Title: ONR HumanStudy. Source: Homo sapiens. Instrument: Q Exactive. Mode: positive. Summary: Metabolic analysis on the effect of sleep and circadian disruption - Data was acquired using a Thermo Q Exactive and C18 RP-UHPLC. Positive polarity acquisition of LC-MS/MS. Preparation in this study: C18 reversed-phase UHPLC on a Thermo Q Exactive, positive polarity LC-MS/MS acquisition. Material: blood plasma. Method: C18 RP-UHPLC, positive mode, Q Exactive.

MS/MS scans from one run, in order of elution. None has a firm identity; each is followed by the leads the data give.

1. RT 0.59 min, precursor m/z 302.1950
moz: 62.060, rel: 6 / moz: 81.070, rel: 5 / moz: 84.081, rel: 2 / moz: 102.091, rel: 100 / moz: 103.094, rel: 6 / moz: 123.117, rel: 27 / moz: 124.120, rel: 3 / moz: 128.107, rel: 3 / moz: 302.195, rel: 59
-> [M+H]+ of C15H27NO5; best candidate, uncertain: CC1(C)CC(OC(=O)CCC(=O)O)CC(C)(C)N1CCO.
Chance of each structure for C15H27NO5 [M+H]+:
- 66% CC1(C)CC(OC(=O)CCC(=O)O)CC(C)(C)N1CCO
- 5% CC1(C)CC(O)CC(C)(C)N1CCOC(=O)CCC(=O)O
- 4% CCON1C(C)(C)CC(OC(=O)CCC(=O)O)CC1(C)C
- 3% CC(O)N1C(C)(C)CC(OC(=O)CCC(=O)O)CC1(C)C
- 22% none of these

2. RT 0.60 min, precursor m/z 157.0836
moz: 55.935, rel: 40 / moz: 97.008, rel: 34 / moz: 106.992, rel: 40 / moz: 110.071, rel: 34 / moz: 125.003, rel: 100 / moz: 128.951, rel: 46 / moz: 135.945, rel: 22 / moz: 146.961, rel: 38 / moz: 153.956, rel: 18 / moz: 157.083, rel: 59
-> Tentative composition C6H14NaO3+. This spectrum alone may not be enough to confirm it. Some main peaks are unassigned, so the spectrum may be mixed.

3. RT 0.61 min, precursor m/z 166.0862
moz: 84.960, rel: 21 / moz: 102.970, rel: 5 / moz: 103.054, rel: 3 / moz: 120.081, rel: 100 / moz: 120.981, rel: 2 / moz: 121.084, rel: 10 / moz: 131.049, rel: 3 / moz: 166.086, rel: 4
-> Precursor loses CH2O2 to 120.081. Likely Phenylalanine, NC(Cc1ccccc1)C(=O)O (C9H11NO2, [M+H]+).
Chance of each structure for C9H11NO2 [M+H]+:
- 83% Phenylalanine, NC(Cc1ccccc1)C(=O)O
- 17% none of these

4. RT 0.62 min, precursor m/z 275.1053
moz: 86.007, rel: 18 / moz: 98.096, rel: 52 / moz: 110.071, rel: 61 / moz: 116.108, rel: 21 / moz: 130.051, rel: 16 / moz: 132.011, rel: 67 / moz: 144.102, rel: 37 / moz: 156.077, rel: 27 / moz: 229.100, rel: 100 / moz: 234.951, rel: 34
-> Precursor loses CH2O2 to 229.100. Fragments with one fitting formula: 98.096 C6H12N+. Formula: undetermined. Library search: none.

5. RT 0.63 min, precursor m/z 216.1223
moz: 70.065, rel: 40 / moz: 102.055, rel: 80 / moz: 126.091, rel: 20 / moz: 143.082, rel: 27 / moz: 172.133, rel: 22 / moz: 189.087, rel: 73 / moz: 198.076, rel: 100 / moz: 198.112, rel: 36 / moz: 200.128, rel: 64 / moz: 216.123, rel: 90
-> Precursor loses H2O to 198.112, CO2 to 172.133, C6H10O4 to 70.065. Tentative composition C10H18NO4+. This spectrum alone may not be enough to confirm it.

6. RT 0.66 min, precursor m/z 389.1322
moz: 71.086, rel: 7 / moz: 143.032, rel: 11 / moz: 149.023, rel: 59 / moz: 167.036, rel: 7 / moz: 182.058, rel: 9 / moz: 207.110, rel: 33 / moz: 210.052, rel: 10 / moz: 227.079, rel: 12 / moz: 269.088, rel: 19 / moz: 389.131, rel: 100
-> Precursor loses C6H10O5 to 227.079. Likely formula C17H22N2O7 ([M+Na]+, ion C17H22N2NaO7+).
Chance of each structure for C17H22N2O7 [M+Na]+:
- 15% O=C(O)C(Cc1c[nH]c2ccccc12)NC1OC(CO)C(O)C(O)C1O
- 9% O=CC(NC(Cc1c[nH]c2ccccc12)C(=O)O)C(O)C(O)C(O)CO (in silico)
- 3% O=C(O)C1Cc2c([nH]c3ccccc23)C(C(O)C(O)C(O)C(O)CO)N1
- 73% none of these

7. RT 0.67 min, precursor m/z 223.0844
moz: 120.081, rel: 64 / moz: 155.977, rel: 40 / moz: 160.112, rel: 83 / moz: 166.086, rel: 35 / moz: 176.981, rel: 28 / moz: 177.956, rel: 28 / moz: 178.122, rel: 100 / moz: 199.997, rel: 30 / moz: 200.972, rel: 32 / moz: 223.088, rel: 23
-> Fragments with one fitting formula: 120.081 C8H10N+. Possible markers: 120.081 (phenylalanine immonium). Formula: undetermined. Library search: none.

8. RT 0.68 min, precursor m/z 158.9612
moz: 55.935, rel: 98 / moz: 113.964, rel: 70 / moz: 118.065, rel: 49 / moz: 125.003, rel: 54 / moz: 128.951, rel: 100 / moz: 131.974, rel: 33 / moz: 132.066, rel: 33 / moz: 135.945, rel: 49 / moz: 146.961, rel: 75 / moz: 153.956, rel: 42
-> Reads as inorganic or metal-containing ion.
